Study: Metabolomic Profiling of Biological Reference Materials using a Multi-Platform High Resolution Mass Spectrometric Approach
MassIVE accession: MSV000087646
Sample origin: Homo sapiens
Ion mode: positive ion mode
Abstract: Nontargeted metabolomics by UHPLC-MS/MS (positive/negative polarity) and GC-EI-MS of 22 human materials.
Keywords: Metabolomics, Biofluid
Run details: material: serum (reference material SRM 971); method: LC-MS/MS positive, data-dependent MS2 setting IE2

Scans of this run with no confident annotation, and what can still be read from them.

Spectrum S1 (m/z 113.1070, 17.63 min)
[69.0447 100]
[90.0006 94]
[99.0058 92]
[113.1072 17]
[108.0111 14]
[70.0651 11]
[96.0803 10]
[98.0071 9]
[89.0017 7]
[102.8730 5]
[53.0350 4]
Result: Fragments: 96.0803 C6H10N+, 70.0651 C4H8N+, 69.0447 C3H5N2+. Ion C6H13N2+, likely [M+H]+ of C6H12N2; structure open.

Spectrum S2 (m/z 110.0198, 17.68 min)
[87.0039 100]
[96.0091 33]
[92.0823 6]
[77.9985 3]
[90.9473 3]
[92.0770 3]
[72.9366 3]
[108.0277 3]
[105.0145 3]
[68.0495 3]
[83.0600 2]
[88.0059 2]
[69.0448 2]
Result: Probably not a sample metabolite as such: magnesium adduct ion, MgC2H4N3O+.

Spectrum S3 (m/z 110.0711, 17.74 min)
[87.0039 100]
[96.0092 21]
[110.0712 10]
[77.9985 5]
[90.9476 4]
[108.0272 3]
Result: Tentative composition C5H8N3+. This scan alone may not settle the call. Some main peaks are unassigned, so the spectrum may be mixed.

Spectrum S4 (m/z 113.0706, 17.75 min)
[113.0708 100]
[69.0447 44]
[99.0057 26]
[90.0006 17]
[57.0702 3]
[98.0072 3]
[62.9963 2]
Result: Fragments: 69.0447 C3H5N2+, 57.0702 C4H9+. [M+H]+ of C5H8N2O; best candidate, uncertain: OCCn1ccnc1. Class: Azoles.
Structure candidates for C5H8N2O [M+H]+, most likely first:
OCCn1ccnc1, p=50%
none of these, p=50%

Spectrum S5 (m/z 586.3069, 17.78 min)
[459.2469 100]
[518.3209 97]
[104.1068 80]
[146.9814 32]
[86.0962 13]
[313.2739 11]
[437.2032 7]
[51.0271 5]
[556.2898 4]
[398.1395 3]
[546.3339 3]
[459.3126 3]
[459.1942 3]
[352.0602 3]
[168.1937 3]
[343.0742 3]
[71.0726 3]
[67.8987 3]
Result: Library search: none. No formula scored well. Small ions: 104.1068 C5H14NO+, 86.0962 C5H12N+.

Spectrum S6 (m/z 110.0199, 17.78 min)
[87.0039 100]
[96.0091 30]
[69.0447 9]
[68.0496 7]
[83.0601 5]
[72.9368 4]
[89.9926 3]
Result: Probably not a sample metabolite as such: magnesium adduct ion, MgC2H4N3O+. This scan alone may not settle the call.

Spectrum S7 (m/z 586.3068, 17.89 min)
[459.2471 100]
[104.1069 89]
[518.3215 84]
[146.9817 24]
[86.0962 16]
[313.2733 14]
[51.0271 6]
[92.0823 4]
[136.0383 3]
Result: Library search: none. No formula scored well. Small ions: 104.1069 C5H14NO+, 86.0962 C5H12N+.

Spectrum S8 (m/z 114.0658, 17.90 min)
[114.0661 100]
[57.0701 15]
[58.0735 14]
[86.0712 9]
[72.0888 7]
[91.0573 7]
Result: The ion is C4H8N3O+. This scan alone may not settle the call.

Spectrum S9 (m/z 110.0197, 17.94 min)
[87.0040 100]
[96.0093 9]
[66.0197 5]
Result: Probably not a sample metabolite as such: magnesium adduct ion, MgC2H4N3O+. This scan alone may not settle the call.

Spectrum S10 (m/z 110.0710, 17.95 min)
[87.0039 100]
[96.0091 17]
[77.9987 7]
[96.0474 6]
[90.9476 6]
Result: Tentative composition C5H8N3+. This scan alone may not settle the call. Some main peaks are unassigned, so the spectrum may be mixed.

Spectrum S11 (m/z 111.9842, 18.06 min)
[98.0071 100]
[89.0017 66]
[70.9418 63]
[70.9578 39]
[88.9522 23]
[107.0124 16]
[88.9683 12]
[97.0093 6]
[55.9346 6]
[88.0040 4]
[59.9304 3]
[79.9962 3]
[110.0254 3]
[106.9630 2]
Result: Likely inorganic or metal-containing ion.

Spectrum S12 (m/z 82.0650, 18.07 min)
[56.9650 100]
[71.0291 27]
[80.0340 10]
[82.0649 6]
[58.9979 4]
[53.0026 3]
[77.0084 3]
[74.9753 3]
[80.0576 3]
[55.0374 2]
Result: Tentative composition C5H8N+. The call may need more than this one scan. Some main peaks are unassigned, so the spectrum may be mixed.

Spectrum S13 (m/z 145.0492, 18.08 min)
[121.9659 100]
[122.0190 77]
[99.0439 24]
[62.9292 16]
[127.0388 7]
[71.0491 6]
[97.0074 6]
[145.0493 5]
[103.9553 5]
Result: Fragment formulas: 127.0388 C6H7O3+, 99.0439 C5H7O2+. The ion is C6H9O4+. Some main peaks are unassigned, so the spectrum may be mixed.

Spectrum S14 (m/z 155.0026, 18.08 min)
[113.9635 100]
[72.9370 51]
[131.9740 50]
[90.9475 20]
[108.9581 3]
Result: Likely inorganic or metal-containing ion.

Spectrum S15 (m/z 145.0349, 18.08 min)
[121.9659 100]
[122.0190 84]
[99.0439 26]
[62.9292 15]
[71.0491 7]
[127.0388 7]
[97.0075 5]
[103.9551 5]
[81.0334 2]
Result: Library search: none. No formula scored well. Small ions: 99.0439 C5H7O2+.

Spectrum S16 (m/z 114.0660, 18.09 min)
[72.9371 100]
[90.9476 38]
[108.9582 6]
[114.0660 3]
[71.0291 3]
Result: The ion is C4H8N3O+. This scan alone may not settle the call. Some main peaks are unassigned, so the spectrum may be mixed.

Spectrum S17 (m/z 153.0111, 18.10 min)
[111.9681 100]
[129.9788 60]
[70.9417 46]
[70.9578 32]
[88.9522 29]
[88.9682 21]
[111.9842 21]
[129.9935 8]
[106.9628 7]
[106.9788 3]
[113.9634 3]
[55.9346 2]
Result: Likely inorganic or metal-containing ion.

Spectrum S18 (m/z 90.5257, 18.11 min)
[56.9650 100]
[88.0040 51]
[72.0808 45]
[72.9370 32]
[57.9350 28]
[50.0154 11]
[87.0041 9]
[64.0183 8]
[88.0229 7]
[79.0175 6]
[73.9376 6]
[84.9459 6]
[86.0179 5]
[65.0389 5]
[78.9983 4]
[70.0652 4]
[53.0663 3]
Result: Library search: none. No formula scored well.

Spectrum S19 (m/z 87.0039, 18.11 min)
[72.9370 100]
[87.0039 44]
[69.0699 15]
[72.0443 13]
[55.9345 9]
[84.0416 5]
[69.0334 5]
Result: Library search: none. No formula scored well.

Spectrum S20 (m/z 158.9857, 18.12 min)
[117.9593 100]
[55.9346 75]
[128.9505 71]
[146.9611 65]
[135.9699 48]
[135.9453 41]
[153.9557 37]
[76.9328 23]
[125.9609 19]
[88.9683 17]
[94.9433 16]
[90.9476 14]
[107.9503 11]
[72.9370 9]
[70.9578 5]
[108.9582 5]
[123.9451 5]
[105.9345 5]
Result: Likely inorganic or metal-containing ion.

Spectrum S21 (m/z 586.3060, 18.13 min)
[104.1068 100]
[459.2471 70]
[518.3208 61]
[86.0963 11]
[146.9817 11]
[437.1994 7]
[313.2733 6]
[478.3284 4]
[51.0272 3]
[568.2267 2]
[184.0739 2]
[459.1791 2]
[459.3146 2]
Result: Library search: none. No formula scored well. Small ions: 104.1068 C5H14NO+, 86.0963 C5H12N+.

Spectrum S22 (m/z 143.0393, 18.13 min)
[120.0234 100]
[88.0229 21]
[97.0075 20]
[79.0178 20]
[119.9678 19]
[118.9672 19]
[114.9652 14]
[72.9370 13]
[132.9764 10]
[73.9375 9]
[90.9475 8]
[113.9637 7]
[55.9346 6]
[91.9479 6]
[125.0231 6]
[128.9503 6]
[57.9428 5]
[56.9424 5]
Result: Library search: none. No formula scored well.

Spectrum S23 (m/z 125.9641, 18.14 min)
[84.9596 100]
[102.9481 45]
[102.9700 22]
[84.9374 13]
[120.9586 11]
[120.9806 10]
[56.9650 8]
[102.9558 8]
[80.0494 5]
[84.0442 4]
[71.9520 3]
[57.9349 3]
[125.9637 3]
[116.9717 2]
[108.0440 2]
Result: Likely inorganic or metal-containing ion.

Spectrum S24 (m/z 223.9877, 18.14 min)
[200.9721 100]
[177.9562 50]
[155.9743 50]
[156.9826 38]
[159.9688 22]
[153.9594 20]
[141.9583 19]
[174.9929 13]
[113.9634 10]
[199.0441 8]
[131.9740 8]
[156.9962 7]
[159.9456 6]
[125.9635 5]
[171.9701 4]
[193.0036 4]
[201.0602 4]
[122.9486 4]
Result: Likely inorganic or metal-containing ion.

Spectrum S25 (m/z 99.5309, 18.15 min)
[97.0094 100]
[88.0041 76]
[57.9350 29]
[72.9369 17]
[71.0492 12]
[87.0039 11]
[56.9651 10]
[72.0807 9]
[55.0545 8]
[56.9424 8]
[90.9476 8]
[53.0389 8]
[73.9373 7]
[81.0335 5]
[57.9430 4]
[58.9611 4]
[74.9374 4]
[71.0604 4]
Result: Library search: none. No formula scored well.
